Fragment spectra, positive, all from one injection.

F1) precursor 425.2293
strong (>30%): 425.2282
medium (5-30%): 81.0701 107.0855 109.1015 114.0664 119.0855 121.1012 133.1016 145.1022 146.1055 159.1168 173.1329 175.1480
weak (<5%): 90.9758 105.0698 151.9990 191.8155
Likely formula C24H34O5 ([M+Na]+, ion C24H34NaO5+). Estimated probability 0.70. It comes off at 4.4 min.
Chance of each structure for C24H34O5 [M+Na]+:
  0.10 Gamabufotalin, CC12CCC(O)CC1CCC1C2C(O)CC2(C)C(c3ccc(=O)oc3)CCC12O
  0.90 other
Peak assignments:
  m/z 81.0701 C6H9+
  m/z 105.0698 C8H9+
  m/z 107.0855 C8H11+
  m/z 109.1015 C8H13+
  m/z 119.0855 C9H11+
  m/z 121.1012 C9H13+
  m/z 133.1016 C10H13+
  m/z 159.1168 C12H15+
  m/z 173.1329 C13H17+
  m/z 175.1480 C13H19+
  m/z 425.2282 C24H34NaO5+ (precursor)

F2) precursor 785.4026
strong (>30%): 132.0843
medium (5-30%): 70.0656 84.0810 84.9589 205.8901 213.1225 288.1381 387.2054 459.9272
Likely formula C38H56N8O8S ([M+H]+, ion C38H57N8O8S+). Estimated probability 0.76. It comes off at 3.6 min.
Chance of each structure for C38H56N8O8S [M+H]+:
  0.10 CSCCC(C(=O)NC(CCC(N)=O)C(=O)NC(C(=O)NC(Cc1c[nH]c2ccccc12)C(=O)N1CCCC1C(=O)N1CCCC1C(=O)O)C(C)C)N(C)C (in silico)
  0.90 other
Peak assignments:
  m/z 70.0656 C4H8N+
  m/z 84.0810 C5H10N+
  m/z 132.0843 C6H14NS+

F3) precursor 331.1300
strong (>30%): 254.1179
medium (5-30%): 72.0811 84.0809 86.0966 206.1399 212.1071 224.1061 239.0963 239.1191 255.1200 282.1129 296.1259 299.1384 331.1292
Fragments with one fitting formula: 86.0966 C5H12N+, 84.0809 C5H10N+, 72.0811 C4H10N+. Tentative formulas, best first: C17H19N2O5+ 0.19. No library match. It comes off at 2.4 min.

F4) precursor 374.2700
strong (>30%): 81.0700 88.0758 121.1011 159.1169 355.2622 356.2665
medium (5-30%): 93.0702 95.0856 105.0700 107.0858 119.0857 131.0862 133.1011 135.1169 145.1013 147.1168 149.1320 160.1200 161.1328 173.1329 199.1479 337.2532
Fragments with one fitting formula: 173.1329 C13H17+, 161.1328 C12H17+, 159.1169 C12H15+, 149.1320 C11H17+, 147.1168 C11H15+, 145.1013 C11H13+, 135.1169 C10H15+, 133.1011 C10H13+, 131.0862 C10H11+, 121.1011 C9H13+, 119.0857 C9H11+, 107.0858 C8H11+, 105.0700 C8H9+, 95.0856 C7H11+, 93.0702 C7H9+, 88.0758 C4H10NO+, 81.0700 C6H9+. No formula scored well. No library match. It comes off at 4.0 min.

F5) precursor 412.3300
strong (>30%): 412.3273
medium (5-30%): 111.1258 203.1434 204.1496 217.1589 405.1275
Tentative composition C28H43O2+. The selected precursor is its M+1 isotope peak. It comes off at 7.3 min.

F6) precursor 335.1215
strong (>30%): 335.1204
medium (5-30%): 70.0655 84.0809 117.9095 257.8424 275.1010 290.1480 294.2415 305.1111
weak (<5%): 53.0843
Precursor loses CH2O to 305.1111, C2H4O2 to 275.1010. Fragments with one fitting formula: 84.0809 C5H10N+, 70.0655 C4H8N+. Tentative formulas, best first: C14H20N2NaO6+ 0.08. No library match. It comes off at 2.3 min.

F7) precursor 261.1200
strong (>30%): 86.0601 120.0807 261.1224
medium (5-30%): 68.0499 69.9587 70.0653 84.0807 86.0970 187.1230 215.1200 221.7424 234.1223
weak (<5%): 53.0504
Fragments with one fitting formula: 120.0807 C8H10N+, 86.0970 C5H12N+, 86.0601 C4H8NO+, 84.0807 C5H10N+, 70.0653 C4H8N+, 68.0499 C4H6N+. No formula scored well. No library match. It comes off at 2.2 min.

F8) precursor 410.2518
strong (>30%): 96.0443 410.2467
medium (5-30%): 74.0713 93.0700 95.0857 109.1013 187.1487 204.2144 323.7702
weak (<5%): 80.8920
Fragments with one fitting formula: 109.1013 C8H13+, 96.0443 C5H6NO+, 95.0857 C7H11+, 93.0700 C7H9+, 74.0713 C2H8N3+. Tentative formulas, best first: C22H36NO6+ 0.10. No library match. It comes off at 4.4 min.

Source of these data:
Sample origin: Rattus
MS platform: Q Exactive
Preparation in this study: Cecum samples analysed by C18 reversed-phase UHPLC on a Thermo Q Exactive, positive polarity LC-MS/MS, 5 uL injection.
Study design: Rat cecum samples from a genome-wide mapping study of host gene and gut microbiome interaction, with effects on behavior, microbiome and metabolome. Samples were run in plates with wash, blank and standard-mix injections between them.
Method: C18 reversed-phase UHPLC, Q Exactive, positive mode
Material: cecum
Data set: SEED - Rat Cecum
